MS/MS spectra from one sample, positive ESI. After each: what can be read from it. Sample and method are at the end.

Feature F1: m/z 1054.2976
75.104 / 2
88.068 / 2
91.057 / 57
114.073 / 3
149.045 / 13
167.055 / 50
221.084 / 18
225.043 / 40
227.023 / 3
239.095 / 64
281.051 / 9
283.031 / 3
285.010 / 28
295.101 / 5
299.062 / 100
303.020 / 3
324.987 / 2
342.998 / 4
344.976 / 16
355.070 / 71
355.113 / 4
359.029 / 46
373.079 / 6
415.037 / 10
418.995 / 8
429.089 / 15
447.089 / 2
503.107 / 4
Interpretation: Likely siloxane background ion. Elutes at 12.1 min.

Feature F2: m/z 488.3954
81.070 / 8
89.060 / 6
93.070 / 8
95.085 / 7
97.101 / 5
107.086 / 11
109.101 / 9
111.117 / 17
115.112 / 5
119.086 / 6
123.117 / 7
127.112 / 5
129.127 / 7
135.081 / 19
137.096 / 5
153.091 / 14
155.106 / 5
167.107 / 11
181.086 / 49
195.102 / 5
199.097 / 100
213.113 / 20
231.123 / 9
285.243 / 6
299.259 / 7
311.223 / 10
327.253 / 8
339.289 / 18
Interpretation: Likely formula C27H50O6 ([M+NH4]+, ion C27H54NO6+). Elutes at 12.1 min.
Annotated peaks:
  339.289: C21H39O3+
  327.253: C19H35O4+
  299.259: C18H35O3+
  285.243: C17H33O3+
  231.123: C11H19O5+
  213.113: C11H17O4+
  199.097: C10H15O4+
  195.102: C11H15O3+
  181.086: C10H13O3+
  167.107: C10H15O2+
  155.106: C9H15O2+
  153.091: C9H13O2+
  137.096: C9H13O+
  135.081: C9H11O+
  129.127: C8H17O+
  127.112: C8H15O+
  123.117: C9H15+
  119.086: C9H11+
  115.112: C7H15O+
  111.117: C8H15+
  109.101: C8H13+
  107.086: C8H11+
  97.101: C7H13+
  95.085: C7H11+
  93.070: C7H9+
  81.070: C6H9+

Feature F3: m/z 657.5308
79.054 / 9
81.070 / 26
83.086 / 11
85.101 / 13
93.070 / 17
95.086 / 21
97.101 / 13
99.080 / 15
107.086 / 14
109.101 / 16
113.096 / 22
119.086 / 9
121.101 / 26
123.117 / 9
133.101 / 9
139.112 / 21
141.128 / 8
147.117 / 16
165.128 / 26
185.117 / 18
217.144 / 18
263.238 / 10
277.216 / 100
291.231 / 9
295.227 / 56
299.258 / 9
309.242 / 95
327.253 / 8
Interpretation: Best ion formula, uncertain: C38H73O8+. Elutes at 12.2 min.
Annotated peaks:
  327.253: C19H35O4+
  309.242: C19H33O3+
  299.258: C18H35O3+
  295.227: C18H31O3+
  277.216: C18H29O2+
  263.238: C18H31O+
  217.144: C11H21O4+
  185.117: C10H17O3+
  165.128: C11H17O+
  147.117: C11H15+
  141.128: C9H17O+
  139.112: C9H15O+
  133.101: C10H13+
  123.117: C9H15+
  121.101: C9H13+
  119.086: C9H11+
  113.096: C7H13O+
  109.101: C8H13+
  107.086: C8H11+
  99.080: C6H11O+
  97.101: C7H13+
  95.086: C7H11+
  93.070: C7H9+
  85.101: C6H13+
  83.086: C6H11+
  81.070: C6H9+
  79.054: C6H7+

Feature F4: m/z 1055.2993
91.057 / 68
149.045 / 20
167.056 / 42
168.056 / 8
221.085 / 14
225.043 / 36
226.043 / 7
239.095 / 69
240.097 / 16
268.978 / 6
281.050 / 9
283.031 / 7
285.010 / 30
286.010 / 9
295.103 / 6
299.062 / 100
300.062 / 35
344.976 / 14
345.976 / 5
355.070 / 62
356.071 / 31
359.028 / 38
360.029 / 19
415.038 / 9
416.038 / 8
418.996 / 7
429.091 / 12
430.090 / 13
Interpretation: Likely siloxane background ion. Elutes at 12.2 min.

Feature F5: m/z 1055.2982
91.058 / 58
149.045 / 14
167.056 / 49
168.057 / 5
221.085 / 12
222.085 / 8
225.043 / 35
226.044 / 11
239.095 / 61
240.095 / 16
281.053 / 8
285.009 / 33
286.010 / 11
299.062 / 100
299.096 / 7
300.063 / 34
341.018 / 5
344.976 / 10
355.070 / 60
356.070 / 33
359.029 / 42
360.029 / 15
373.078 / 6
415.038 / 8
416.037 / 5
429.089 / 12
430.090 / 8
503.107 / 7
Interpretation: Likely siloxane background ion. Elutes at 12.2 min.

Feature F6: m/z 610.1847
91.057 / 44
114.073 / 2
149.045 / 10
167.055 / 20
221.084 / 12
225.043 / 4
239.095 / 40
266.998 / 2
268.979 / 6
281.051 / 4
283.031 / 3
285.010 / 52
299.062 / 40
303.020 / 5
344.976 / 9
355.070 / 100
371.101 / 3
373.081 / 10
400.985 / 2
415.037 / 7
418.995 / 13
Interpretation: Likely siloxane background ion. Elutes at 12.3 min.

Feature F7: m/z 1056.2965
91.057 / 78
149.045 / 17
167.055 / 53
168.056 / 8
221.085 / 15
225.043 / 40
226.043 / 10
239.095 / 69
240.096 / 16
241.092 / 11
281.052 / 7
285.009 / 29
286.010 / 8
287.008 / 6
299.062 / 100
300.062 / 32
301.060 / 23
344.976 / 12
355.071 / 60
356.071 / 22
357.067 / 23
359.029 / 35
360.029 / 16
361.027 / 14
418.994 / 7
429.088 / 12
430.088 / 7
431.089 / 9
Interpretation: Likely siloxane background ion. Elutes at 12.3 min.

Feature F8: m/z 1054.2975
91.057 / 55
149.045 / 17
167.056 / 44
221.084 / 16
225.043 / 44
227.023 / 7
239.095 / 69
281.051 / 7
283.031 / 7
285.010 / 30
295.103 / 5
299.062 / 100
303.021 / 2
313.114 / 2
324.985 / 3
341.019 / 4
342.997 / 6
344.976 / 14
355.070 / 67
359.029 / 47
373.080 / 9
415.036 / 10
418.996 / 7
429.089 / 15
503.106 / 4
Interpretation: Likely siloxane background ion. Elutes at 12.3 min.

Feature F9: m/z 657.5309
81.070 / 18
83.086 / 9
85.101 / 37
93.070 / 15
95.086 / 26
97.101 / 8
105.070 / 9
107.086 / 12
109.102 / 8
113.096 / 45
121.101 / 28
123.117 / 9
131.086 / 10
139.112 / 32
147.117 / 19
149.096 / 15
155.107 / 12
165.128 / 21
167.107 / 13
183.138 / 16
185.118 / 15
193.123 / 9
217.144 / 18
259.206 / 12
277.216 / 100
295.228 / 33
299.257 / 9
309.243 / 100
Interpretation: Best ion formula, uncertain: C38H73O8+. Elutes at 12.4 min.
Annotated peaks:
  309.243: C19H33O3+
  295.228: C18H31O3+
  277.216: C18H29O2+
  259.206: C18H27O+
  217.144: C11H21O4+
  185.118: C10H17O3+
  183.138: C11H19O2+
  167.107: C10H15O2+
  165.128: C11H17O+
  155.107: C9H15O2+
  149.096: C10H13O+
  147.117: C11H15+
  139.112: C9H15O+
  131.086: C10H11+
  123.117: C9H15+
  121.101: C9H13+
  113.096: C7H13O+
  109.102: C8H13+
  107.086: C8H11+
  105.070: C8H9+
  97.101: C7H13+
  95.086: C7H11+
  93.070: C7H9+
  85.101: C6H13+
  83.086: C6H11+
  81.070: C6H9+

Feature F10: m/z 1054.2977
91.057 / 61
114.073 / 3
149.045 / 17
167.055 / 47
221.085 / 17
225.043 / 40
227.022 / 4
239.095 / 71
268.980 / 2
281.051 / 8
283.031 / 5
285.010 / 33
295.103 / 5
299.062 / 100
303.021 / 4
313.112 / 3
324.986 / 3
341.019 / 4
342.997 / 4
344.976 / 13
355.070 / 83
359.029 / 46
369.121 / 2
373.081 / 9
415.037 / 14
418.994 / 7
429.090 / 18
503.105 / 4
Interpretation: Likely siloxane background ion. Elutes at 12.4 min.

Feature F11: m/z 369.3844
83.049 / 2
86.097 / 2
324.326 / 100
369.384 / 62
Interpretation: Likely Stearamidopropyl dimethylamine, CCCCCCCCCCCCCCCCCC(=O)NCCCN(C)C or a close isomer (C23H48N2O, [M+H]+). Elutes at 12.4 min.
Structure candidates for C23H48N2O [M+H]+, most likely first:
  81% Stearamidopropyl dimethylamine, CCCCCCCCCCCCCCCCCC(=O)NCCCN(C)C
  19% other
Annotated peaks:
  369.384: precursor
  324.326: C21H42NO+ (C2H7N lost)

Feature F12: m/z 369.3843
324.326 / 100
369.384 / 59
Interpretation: Likely Stearamidopropyl dimethylamine, CCCCCCCCCCCCCCCCCC(=O)NCCCN(C)C or a close isomer (C23H48N2O, [M+H]+). Elutes at 12.6 min.
Structure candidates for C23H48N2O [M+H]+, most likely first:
  81% Stearamidopropyl dimethylamine, CCCCCCCCCCCCCCCCCC(=O)NCCCN(C)C
  19% other
Annotated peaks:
  369.384: precursor
  324.326: C21H42NO+ (C2H7N lost)

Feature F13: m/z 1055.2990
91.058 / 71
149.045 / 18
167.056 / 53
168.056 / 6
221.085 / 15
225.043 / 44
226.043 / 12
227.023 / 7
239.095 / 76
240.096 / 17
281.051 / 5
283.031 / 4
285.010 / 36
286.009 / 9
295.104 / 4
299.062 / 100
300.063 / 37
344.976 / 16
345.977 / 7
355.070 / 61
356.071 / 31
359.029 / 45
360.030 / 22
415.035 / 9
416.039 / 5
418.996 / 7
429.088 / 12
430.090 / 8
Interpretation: Likely siloxane background ion. Elutes at 12.6 min.

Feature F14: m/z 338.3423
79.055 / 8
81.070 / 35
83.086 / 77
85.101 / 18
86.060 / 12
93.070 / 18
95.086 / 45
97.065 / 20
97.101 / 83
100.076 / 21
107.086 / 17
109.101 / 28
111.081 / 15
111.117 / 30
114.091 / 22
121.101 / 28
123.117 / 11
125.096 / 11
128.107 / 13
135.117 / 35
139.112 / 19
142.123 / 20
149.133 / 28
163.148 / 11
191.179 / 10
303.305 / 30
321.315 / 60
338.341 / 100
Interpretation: Likely formula C22H43NO ([M+H]+, ion C22H44NO+). Class: Fatty Acyls. Elutes at 12.7 min.
Annotated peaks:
  338.341: precursor
  321.315: C22H41O+ (NH3 lost)
  303.305: C22H39+ (H2O + NH3 lost)
  163.148: C12H19+
  149.133: C11H17+
  142.123: C8H16NO+
  139.112: C9H15O+
  135.117: C10H15+
  128.107: C7H14NO+
  125.096: C8H13O+
  123.117: C9H15+
  121.101: C9H13+
  114.091: C6H12NO+
  111.117: C8H15+
  111.081: C7H11O+
  109.101: C8H13+
  107.086: C8H11+
  100.076: C5H10NO+
  97.101: C7H13+
  97.065: C6H9O+
  95.086: C7H11+
  93.070: C7H9+
  86.060: C4H8NO+
  85.101: C6H13+
  83.086: C6H11+
  81.070: C6H9+
  79.055: C6H7+

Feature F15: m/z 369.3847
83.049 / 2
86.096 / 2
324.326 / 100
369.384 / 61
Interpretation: Likely Stearamidopropyl dimethylamine, CCCCCCCCCCCCCCCCCC(=O)NCCCN(C)C or a close isomer (C23H48N2O, [M+H]+). Elutes at 12.8 min.
Structure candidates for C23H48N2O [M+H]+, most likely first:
  81% Stearamidopropyl dimethylamine, CCCCCCCCCCCCCCCCCC(=O)NCCCN(C)C
  19% other
Annotated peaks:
  369.384: precursor
  324.326: C21H42NO+ (C2H7N lost)

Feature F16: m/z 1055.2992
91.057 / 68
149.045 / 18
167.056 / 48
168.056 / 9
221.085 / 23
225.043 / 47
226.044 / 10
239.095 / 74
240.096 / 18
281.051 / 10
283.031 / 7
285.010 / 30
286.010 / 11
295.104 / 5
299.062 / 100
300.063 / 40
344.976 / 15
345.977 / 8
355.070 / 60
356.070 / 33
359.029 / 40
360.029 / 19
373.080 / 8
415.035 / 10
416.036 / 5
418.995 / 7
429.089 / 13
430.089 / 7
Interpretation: Likely siloxane background ion. Elutes at 12.8 min.

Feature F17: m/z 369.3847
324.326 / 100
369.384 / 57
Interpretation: Likely Stearamidopropyl dimethylamine, CCCCCCCCCCCCCCCCCC(=O)NCCCN(C)C or a close isomer (C23H48N2O, [M+H]+). Elutes at 12.9 min.
Structure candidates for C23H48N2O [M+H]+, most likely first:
  81% Stearamidopropyl dimethylamine, CCCCCCCCCCCCCCCCCC(=O)NCCCN(C)C
  19% other
Annotated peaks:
  369.384: precursor
  324.326: C21H42NO+ (C2H7N lost)

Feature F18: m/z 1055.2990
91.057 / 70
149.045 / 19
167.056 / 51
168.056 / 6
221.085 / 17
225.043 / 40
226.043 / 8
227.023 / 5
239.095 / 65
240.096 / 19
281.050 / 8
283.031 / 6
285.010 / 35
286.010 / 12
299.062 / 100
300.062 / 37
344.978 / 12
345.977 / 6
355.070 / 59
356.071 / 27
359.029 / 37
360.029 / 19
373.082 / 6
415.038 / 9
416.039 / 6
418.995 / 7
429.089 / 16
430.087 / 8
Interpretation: Likely siloxane background ion. Elutes at 12.9 min.

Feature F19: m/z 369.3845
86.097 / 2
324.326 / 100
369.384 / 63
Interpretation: Likely Stearamidopropyl dimethylamine, CCCCCCCCCCCCCCCCCC(=O)NCCCN(C)C or a close isomer (C23H48N2O, [M+H]+). Elutes at 13.0 min.
Structure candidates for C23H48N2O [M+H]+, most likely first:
  81% Stearamidopropyl dimethylamine, CCCCCCCCCCCCCCCCCC(=O)NCCCN(C)C
  19% other
Annotated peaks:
  369.384: precursor
  324.326: C21H42NO+ (C2H7N lost)

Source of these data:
Source given for the study: environmental samples
Mass spectrometer: Q Exactive
Preparation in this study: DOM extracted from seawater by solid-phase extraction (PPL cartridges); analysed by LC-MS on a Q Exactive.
Method: Q Exactive LC-MS
Extract: solid-phase extraction (PPL)
Setting: coral reef
Material: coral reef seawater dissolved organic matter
Title: DOM - Curacao Coral Reef
Tags: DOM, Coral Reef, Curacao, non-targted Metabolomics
